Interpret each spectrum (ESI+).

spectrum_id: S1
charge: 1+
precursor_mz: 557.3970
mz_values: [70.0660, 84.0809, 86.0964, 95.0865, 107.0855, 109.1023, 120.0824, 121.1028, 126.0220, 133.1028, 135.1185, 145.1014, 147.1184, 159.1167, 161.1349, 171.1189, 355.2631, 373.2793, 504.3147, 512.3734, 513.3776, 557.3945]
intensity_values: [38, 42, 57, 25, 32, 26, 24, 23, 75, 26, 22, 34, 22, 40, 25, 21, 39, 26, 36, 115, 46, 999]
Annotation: Neutral losses: CH3NO to 512.3734. Small ions: 159.1167 C12H15+, 145.1014 C11H13+, 109.1023 C8H13+, 107.0855 C8H11+, 95.0865 C7H11+, 86.0964 C5H12N+, 84.0809 C5H10N+, 70.0660 C4H8N+. Observed at 223 s.

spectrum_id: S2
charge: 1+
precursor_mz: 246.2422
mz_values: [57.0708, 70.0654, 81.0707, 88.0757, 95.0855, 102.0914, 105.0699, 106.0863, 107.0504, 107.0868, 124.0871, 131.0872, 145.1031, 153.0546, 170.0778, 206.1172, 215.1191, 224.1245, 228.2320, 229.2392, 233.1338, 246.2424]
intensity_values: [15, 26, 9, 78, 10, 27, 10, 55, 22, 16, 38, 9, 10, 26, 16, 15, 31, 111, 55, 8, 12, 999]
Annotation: Ion formula C14H32NO2+; adduct and structure open. Observed at 224 s.

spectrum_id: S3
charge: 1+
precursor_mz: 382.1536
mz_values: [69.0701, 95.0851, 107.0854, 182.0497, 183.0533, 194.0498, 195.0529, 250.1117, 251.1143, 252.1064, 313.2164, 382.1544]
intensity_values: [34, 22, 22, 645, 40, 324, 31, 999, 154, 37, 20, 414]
label: [null, null, null, "C6H8N5S+", null, "C7H8N5S+", null, "C11H16N5S+ (piece *n1cnc2c(NCC=C(C)C)nc(SC)nc21)", null, null, null, "C16H24N5O4S+ (precursor)"]
Annotation: Likely CSc1nc(NCC=C(C)C)c2ncn(C3OC(CO)C(O)C3O)c2n1 (C16H23N5O4S, [M+H]+). Likely class: Purine nucleosides. Observed at 224 s.
Structure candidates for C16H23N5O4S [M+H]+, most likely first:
CSc1nc(NCC=C(C)C)c2ncn(C3OC(CO)C(O)C3O)c2n1 0.74
something else 0.26

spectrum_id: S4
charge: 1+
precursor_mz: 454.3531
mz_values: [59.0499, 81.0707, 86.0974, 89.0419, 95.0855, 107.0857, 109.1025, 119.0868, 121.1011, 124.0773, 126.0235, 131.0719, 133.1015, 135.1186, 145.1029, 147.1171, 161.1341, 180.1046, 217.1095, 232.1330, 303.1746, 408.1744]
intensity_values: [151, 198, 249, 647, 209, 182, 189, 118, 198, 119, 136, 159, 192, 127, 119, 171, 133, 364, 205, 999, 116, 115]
label: ["C3H7O+", "C6H9+", null, null, "C7H11+", "C8H11+", null, null, "C9H13+", null, null, null, "C10H13+", null, null, "C11H15+", null, null, "C13H15NO2+•", "C14H18NO2+", null, null]
Annotation: Tentative composition C26H48NO5+. A better scan would help confirm this. Observed at 225 s.

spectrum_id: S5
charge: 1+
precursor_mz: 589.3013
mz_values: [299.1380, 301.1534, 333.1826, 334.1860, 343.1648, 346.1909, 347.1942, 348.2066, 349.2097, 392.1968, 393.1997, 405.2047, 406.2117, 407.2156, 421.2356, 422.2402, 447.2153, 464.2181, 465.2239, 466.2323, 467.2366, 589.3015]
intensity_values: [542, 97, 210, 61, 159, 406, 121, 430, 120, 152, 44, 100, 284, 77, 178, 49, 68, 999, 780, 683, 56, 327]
label: ["C17H19N2O3+", "C17H21N2O3+", "C18H25N2O4+", null, "C19H23N2O4+", "C22H24N3O+", null, "C22H26N3O+", null, "C23H26N3O3+", null, null, "C24H28N3O3+", null, null, null, "C28H31O5+", "C26H30N3O5+", "C26H31N3O5+•", "C26H32N3O5+", null, "C33H41N4O6+ (precursor)"]
Annotation: Likely formula C33H40N4O6 ([M+H]+, ion C33H41N4O6+). Likely class: Tetrapyrroles and derivatives. Observed at 226 s.
Structure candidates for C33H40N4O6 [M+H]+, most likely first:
CC=C1C(=CC2=NC(=Cc3[nH]c(CC4NC(=O)C(CC)=C4C)c(C)c3CCC(=O)O)C(CCC(=O)O)=C2C)NC(=O)C1C (in silico) 0.13
something else 0.87

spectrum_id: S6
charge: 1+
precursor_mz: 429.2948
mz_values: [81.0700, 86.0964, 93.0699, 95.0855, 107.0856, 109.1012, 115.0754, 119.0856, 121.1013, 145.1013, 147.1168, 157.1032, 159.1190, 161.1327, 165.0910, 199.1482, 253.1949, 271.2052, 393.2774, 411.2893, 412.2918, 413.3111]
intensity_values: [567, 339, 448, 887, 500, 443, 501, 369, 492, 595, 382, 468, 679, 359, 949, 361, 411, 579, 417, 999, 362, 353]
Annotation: Small ions: 161.1327 C12H17+, 147.1168 C11H15+, 145.1013 C11H13+, 121.1013 C9H13+, 119.0856 C9H11+, 109.1012 C8H13+, 107.0856 C8H11+, 95.0855 C7H11+, 93.0699 C7H9+, 86.0964 C5H12N+, 81.0700 C6H9+. Observed at 226 s.

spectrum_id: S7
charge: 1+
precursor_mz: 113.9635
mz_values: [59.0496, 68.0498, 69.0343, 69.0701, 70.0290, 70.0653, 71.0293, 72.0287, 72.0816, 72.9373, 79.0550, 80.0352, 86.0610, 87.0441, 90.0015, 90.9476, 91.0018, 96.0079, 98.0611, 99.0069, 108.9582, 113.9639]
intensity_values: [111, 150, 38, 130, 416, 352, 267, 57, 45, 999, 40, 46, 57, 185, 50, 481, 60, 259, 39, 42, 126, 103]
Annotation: Reads as iron adduct ion (FeC2H4NO+). Observed at 227 s.

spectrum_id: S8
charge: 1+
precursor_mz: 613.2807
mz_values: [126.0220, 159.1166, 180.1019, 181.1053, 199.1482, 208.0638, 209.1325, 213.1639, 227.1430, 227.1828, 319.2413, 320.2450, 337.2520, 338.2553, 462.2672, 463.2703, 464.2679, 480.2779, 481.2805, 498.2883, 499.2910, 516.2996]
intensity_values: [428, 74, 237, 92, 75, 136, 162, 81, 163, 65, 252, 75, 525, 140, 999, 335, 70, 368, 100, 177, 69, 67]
label: ["C2H8NO3S+", "C12H15+", "C10H14NO2+", null, "C15H19+", "C7H14NO4S+", null, "C16H21+", "C16H19O+", "C14H27S+", null, null, null, null, "C22H40NO9+", null, "C22H42NO7S+", null, null, "C23H48NO6S2+", null, "C26H46NO7S+ (H3NO3S lost)"]
Annotation: Tentatively 3-Sulfocholyltaurine, CC(CCC(=O)NCCS(=O)(=O)O)C1CCC2C3C(O)CC4CC(OS(=O)(=O)O)CCC4(C)C3CC(O)C12C or a related isomer (C26H45NO10S2, [M+NH4]+). Likely class: Steroids and steroid derivatives. Observed at 227 s.
Structure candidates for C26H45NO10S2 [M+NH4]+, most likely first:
3-Sulfocholyltaurine, CC(CCC(=O)NCCS(=O)(=O)O)C1CCC2C3C(O)CC4CC(OS(=O)(=O)O)CCC4(C)C3CC(O)C12C 0.28
CC(CCC(=O)NCCS(=O)(=O)O)C1CCC2C3C(OS(=O)(=O)O)CC4CC(O)CCC4(C)C3CC(O)C12C 0.14
CC(CCC(=O)NCCS(=O)(=O)O)C1CCC2C3C(O)CC4CC(O)CCC4(C)C3CC(OS(=O)(=O)O)C12C (in silico) 0.03
something else 0.55

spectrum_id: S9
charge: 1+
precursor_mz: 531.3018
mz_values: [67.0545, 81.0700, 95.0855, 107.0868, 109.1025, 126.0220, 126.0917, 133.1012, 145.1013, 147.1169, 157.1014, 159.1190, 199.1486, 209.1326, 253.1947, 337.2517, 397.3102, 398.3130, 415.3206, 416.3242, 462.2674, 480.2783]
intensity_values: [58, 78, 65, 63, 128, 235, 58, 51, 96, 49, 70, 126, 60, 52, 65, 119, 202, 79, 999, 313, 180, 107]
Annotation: Small ions: 157.1014 C12H13+, 145.1013 C11H13+, 133.1012 C10H13+, 95.0855 C7H11+, 81.0700 C6H9+, 67.0545 C5H7+. Observed at 227 s.

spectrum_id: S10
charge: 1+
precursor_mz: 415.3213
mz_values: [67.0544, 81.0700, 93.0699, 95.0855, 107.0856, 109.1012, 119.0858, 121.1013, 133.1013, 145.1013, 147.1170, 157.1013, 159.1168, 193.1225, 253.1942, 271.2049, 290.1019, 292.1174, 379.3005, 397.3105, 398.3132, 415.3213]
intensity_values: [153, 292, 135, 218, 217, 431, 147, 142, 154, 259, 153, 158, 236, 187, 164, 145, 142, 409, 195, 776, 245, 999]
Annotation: Neutral losses: H2O to 397.3105, 2 H2O to 379.3005. Small ions: 159.1168 C12H15+, 157.1013 C12H13+, 147.1170 C11H15+, 145.1013 C11H13+, 133.1013 C10H13+, 121.1013 C9H13+, 119.0858 C9H11+, 109.1012 C8H13+, 107.0856 C8H11+, 95.0855 C7H11+, 93.0699 C7H9+, 81.0700 C6H9+, 67.0544 C5H7+. Observed at 228 s.

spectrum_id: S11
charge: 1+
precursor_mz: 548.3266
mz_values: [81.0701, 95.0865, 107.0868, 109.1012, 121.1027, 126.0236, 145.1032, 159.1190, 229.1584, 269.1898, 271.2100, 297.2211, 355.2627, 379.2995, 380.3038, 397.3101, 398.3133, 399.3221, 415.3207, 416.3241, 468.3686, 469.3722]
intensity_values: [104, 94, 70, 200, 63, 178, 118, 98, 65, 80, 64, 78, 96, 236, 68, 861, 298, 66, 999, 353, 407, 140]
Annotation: Tentative composition C27H50NO8S+. Observed at 228 s.

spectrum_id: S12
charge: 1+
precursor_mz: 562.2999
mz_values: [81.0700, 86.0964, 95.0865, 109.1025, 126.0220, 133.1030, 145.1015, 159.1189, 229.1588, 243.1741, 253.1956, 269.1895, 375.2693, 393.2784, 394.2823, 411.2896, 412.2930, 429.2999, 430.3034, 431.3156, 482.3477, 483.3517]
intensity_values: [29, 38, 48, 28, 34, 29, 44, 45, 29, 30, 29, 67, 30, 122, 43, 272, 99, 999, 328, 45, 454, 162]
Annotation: Tentative composition C27H48NO9S+. A better scan would help confirm this. Observed at 228 s.

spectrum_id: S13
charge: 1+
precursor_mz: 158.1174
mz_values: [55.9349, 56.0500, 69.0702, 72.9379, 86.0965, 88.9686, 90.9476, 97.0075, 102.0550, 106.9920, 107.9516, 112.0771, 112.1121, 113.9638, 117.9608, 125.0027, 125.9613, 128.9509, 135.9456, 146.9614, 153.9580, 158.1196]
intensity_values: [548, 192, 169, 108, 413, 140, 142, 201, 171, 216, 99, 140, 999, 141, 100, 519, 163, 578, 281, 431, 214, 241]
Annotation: Ion formula C8H16NO2+; adduct and structure open. A better scan would help confirm this. Much of the strong signal is not assigned to this ion. Observed at 229 s.

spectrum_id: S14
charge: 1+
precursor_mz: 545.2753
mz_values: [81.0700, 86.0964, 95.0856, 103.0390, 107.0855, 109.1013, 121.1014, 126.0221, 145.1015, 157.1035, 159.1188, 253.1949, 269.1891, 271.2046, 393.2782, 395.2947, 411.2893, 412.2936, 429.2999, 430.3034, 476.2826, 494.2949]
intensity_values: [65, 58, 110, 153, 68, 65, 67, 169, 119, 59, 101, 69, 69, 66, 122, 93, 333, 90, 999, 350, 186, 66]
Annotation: Small ions: 145.1015 C11H13+, 121.1014 C9H13+, 109.1013 C8H13+, 107.0855 C8H11+, 103.0390 C4H7O3+, 95.0856 C7H11+, 86.0964 C5H12N+, 81.0700 C6H9+. Observed at 230 s.

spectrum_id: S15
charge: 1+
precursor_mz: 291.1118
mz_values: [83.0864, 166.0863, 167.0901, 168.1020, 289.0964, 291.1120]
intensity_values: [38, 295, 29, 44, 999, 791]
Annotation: Formula candidates: C10H19N4O4S+ (score 0.14, explains 88%). Observed at 231 s.

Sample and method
Organism or sample type: Mus musculus
Instrument: Q-Exactive
Preparation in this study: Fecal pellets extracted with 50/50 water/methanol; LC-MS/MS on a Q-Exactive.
Sample: medium: high-fat diet; setting: In chamber; material: feces; time: collection 7; extract: 50/50 water/methanol; genotype: LDLR knockout; cage: 9; latitude and longitude as deposited: 32.84 N, 117.26 W; dose: 4 weeks; treatment: intermittent hypoxia (IHH)
Study: Mouse Fecal Metabolites
Keywords: Mouse, Fecal, Feces
